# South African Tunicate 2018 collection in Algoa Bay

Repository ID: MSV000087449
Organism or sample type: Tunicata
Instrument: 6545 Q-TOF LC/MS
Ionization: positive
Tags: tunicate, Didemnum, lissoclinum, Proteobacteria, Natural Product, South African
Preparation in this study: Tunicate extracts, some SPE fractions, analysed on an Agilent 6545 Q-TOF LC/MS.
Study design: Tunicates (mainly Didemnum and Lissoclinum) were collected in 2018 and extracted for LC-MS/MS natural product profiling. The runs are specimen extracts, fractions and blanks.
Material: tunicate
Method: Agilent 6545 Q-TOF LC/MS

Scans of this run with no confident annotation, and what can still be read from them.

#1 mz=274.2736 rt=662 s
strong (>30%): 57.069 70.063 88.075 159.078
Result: Likely formula C16H35NO2 ([M+H]+, ion C16H36NO2+). Much of the strong signal is not assigned to this ion.

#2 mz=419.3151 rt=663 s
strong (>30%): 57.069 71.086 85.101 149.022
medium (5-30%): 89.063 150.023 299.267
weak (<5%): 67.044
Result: Low-mass fragments fit 85.101 C6H13+, 71.086 C5H11+, 57.069 C4H9+. Formula: undetermined. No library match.

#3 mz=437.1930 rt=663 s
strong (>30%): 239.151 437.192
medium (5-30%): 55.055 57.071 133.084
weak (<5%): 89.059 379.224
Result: Best ion formula, uncertain: C24H30NaO6+. A better scan would help confirm this.

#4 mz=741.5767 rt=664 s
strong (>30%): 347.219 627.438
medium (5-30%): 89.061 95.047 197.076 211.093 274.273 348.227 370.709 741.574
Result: Ranked ion formulas (unconfirmed): C45H77N2O6+ (score 0.19, explains 77%). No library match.

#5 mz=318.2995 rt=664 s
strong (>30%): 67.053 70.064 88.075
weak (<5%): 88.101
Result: Best ion formula, uncertain: C18H40NO3+. Confidence 0.89.
Fragment ions: m/z 88.075 C4H10NO+; m/z 67.053 C5H7+
Chance of each structure for C18H36O3 [M+NH4]+: 15-propoxypentadecanoic acid, CCCOCCCCCCCCCCCCCCC(=O)O (7%); 10(S)-Hydroxyoctadecanoic acid, CCCCCCCCC(O)CCCCCCCCC(=O)O (7%); 16-ethoxyhexadecanoic acid, CCOCCCCCCCCCCCCCCCC(=O)O (4%); other (82%)

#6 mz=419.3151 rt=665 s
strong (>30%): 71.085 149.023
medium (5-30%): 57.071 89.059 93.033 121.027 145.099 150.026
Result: Ranked ion formulas (unconfirmed): C26H43O4+ (score 0.84, explains 70%). If right, neutral C26H42O4, [M+H]+. Under C26H43O4+: fragment formulas: 149.023 C8H5O3+, 93.033 C6H5O+, 71.085 C5H11+, 57.071 C4H9+. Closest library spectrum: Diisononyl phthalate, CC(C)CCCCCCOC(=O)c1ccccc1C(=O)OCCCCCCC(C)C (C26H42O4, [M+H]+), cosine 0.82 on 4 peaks; too weak to name it.

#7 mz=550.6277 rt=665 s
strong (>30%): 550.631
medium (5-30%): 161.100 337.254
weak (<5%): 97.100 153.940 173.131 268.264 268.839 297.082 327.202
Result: Best ion formula, uncertain: C38H80N+.

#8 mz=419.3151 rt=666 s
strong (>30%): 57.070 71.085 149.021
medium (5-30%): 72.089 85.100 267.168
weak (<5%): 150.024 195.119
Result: The ion is C26H43O4+. A better scan would help confirm this. Much of the strong signal is not assigned to this ion.

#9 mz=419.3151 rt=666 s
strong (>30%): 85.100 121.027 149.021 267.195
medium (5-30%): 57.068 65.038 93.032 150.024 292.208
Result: The ion is C26H43O4+. Much of the strong signal is not assigned to this ion.

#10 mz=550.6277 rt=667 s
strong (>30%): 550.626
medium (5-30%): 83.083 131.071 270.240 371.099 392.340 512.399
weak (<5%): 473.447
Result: Best ion formula, uncertain: C38H80N+.

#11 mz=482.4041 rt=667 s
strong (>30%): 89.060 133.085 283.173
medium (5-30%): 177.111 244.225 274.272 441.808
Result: Likely formula C25H52O7 ([M+NH4]+, ion C25H56NO7+). A better scan would help confirm this. Confidence 0.90.
Chance of each structure for C25H52O7 [M+NH4]+: CCCCCCCCCCCCCOCCOCCOCCOCCOCCOCCO (44%); CC(C)CCCCCCCCCCOCCOCCOCCOCCOCCOCCO (5%); other (51%)

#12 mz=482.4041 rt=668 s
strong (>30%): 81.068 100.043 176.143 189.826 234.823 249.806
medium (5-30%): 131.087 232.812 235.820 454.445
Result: Best ion formula, uncertain: C25H56NO7+. A better scan would help confirm this. Much of the strong signal is not assigned to this ion.

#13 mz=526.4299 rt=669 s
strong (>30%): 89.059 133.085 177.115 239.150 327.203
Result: Best ion formula, uncertain: C27H60NO8+. Confidence 0.72.
Fragment ions: m/z 327.203 C14H31O8+; m/z 239.150 C10H23O6+

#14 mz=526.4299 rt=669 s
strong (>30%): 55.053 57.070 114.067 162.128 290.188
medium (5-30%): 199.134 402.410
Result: Best ion formula, uncertain: C27H60NO8+. A better scan would help confirm this. Confidence 0.70.
Fragment ions: m/z 199.134 C11H19O3+; m/z 162.128 C11H16N+; m/z 57.070 C4H9+; m/z 55.053 C4H7+

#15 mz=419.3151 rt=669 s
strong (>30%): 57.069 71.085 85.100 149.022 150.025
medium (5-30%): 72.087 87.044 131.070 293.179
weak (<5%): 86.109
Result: The ion is C26H43O4+. A better scan would help confirm this.

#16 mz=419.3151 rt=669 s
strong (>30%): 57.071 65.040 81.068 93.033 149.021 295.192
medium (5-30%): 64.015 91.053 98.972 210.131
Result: Likely formula C26H42O4 ([M+H]+, ion C26H43O4+). Much of the strong signal is not assigned to this ion.

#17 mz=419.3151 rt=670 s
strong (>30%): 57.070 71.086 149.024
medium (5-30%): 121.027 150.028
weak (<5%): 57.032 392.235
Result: Low-mass fragments fit 71.086 C5H11+, 57.070 C4H9+. Formula: undetermined. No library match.

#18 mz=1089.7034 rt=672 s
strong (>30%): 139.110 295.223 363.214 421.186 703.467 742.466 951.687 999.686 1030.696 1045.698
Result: Formula: undetermined. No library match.

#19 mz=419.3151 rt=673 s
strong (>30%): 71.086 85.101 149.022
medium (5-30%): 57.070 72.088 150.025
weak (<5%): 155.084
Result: Low-mass fragments fit 85.101 C6H13+, 71.086 C5H11+, 57.070 C4H9+. Formula: undetermined. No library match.

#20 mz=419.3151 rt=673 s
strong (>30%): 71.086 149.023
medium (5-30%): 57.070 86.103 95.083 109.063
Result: Tentatively Diisononyl phthalate, CC(C)CCCCCCOC(=O)c1ccccc1C(=O)OCCCCCCC(C)C or a related isomer (C26H42O4, [M+H]+). Confidence 0.58.
Fragment ions: m/z 149.023 C8H5O3+; m/z 71.086 C5H11+; m/z 57.070 C4H9+
Chance of each structure for C26H42O4 [M+H]+: Diisononyl phthalate, CC(C)CCCCCCOC(=O)c1ccccc1C(=O)OCCCCCCC(C)C (58%); Bis(3,5,5-trimethylhexyl) phthalate, CC(CCOC(=O)c1ccccc1C(=O)OCCC(C)CC(C)(C)C)CC(C)(C)C (7%); CC(C)CCCCCCCOC(=O)c1ccccc1C(=O)OCCCCCC(C)C (5%); bis(2,6-dimethylheptyl) benzene-1,2-dicarboxylate, CC(C)CCCC(C)COC(=O)c1ccccc1C(=O)OCC(C)CCCC(C)C (3%); other (27%)

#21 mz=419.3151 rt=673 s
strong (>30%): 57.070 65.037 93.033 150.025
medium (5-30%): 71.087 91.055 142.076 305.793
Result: Tentatively Diisononyl phthalate, CC(C)CCCCCCOC(=O)c1ccccc1C(=O)OCCCCCCC(C)C or a related isomer (C26H42O4, [M+H]+). Confidence 0.64.
Fragment ions: m/z 93.033 C6H5O+; m/z 91.055 C7H7+; m/z 57.070 C4H9+
Chance of each structure for C26H42O4 [M+H]+: Diisononyl phthalate, CC(C)CCCCCCOC(=O)c1ccccc1C(=O)OCCCCCCC(C)C (64%); Bis(3,5,5-trimethylhexyl) phthalate, CC(CCOC(=O)c1ccccc1C(=O)OCCC(C)CC(C)(C)C)CC(C)(C)C (11%); other (25%)

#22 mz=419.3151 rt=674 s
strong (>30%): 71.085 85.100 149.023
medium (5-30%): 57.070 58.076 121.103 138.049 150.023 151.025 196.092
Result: Ranked ion formulas (unconfirmed): C26H43O4+ (score 0.76, explains 62%). If right, neutral C26H42O4, [M+H]+. Under C26H43O4+: main product ions: 149.023 C8H5O3+, 85.100 C6H13+, 71.085 C5H11+, 57.070 C4H9+. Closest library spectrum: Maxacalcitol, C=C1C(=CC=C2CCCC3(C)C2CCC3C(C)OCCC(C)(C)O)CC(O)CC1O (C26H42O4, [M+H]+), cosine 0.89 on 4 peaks; too weak to name it.

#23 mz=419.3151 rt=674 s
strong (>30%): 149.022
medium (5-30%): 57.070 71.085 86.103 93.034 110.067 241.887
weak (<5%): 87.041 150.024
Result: The ion is C26H43O4+. A better scan would help confirm this.

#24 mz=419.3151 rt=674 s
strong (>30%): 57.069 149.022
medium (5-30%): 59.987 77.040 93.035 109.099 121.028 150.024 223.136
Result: The ion is C26H43O4+. Likely class: Benzene and substituted derivatives. A better scan would help confirm this. Confidence 0.98.
Fragment ions: m/z 149.022 C8H5O3+; m/z 121.028 C7H5O2+; m/z 57.069 C4H9+
Chance of each structure for C26H42O4 [M+H]+: Diisononyl phthalate, CC(C)CCCCCCOC(=O)c1ccccc1C(=O)OCCCCCCC(C)C (29%); Dinonyl phthalate, CCCCCCCCCOC(=O)c1ccccc1C(=O)OCCCCCCCCC (5%); Octyl decyl phthalate, CCCCCCCCCCOC(=O)c1ccccc1C(=O)OCCCCCCCC (3%); other (63%)

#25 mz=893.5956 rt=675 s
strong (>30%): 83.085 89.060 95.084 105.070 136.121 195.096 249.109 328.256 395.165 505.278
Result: Low-mass fragments fit 105.070 C8H9+, 89.060 C4H9O2+, 83.085 C6H11+. Possible markers: 89.060 (polyethylene glycol unit). Formula: undetermined. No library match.

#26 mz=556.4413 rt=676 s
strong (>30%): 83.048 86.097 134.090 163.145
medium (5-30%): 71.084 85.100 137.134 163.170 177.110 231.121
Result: Best ion formula, uncertain: C28H62NO9+. A better scan would help confirm this. Much of the strong signal is not assigned to this ion.

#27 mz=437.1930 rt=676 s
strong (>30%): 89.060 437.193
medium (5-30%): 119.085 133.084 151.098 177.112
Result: [M+Na]+ of C24H30O6; best candidate, uncertain: Eplerenone, COC(=O)C1CC2=CC(=O)CCC2(C)C23OC2CC2(C)C(CCC24CCC(=O)O4)C13. A better scan would help confirm this. Confidence 0.51.
Fragment ions: m/z 437.193 C24H30NaO6+ (precursor); m/z 119.085 C9H11+
Chance of each structure for C24H30O6 [M+Na]+: Eplerenone, COC(=O)C1CC2=CC(=O)CCC2(C)C23OC2CC2(C)C(CCC24CCC(=O)O4)C13 (51%); other (49%)

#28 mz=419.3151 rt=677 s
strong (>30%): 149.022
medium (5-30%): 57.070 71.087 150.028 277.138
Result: The ion is C26H43O4+. A better scan would help confirm this.

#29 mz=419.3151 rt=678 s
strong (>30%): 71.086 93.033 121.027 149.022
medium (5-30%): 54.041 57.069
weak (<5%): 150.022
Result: The ion is C26H43O4+. A better scan would help confirm this. Much of the strong signal is not assigned to this ion.

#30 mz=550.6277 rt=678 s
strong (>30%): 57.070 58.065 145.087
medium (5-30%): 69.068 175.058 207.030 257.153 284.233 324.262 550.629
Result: Best ion formula, uncertain: C38H80N+.

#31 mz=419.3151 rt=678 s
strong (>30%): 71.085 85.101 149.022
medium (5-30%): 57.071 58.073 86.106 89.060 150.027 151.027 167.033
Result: Likely formula C26H42O4 ([M+H]+, ion C26H43O4+). Likely class: Benzene and substituted derivatives. A better scan would help confirm this. Confidence 0.89.
Fragment ions: m/z 167.033 C8H7O4+; m/z 149.022 C8H5O3+; m/z 85.101 C6H13+; m/z 71.085 C5H11+; m/z 57.071 C4H9+
Chance of each structure for C26H42O4 [M+H]+: Diisononyl phthalate, CC(C)CCCCCCOC(=O)c1ccccc1C(=O)OCCCCCCC(C)C (24%); Octyl decyl phthalate, CCCCCCCCCCOC(=O)c1ccccc1C(=O)OCCCCCCCC (4%); 2-(16-methylheptadecoxycarbonyl)benzoic acid, CC(C)CCCCCCCCCCCCCCCOC(=O)c1ccccc1C(=O)O (4%); other (68%)

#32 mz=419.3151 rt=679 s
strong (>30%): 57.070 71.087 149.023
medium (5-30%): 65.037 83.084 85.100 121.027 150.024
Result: The ion is C26H43O4+. A better scan would help confirm this. Confidence 0.98.
Fragment ions: m/z 149.023 C8H5O3+; m/z 57.070 C4H9+
Chance of each structure for C26H42O4 [M+H]+: Diisononyl phthalate, CC(C)CCCCCCOC(=O)c1ccccc1C(=O)OCCCCCCC(C)C (29%); Dinonyl phthalate, CCCCCCCCCOC(=O)c1ccccc1C(=O)OCCCCCCCCC (5%); Octyl decyl phthalate, CCCCCCCCCCOC(=O)c1ccccc1C(=O)OCCCCCCCC (3%); other (63%)

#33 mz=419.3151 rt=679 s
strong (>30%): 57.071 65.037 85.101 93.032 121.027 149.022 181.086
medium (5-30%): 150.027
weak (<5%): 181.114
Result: The ion is C26H43O4+. A better scan would help confirm this.

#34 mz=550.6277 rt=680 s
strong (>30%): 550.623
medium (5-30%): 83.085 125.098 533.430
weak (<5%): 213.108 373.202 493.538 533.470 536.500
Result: Low-mass fragments fit 83.085 C6H11+. Ranked ion formulas (unconfirmed): C38H80N+ (score 0.08, explains 27%). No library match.
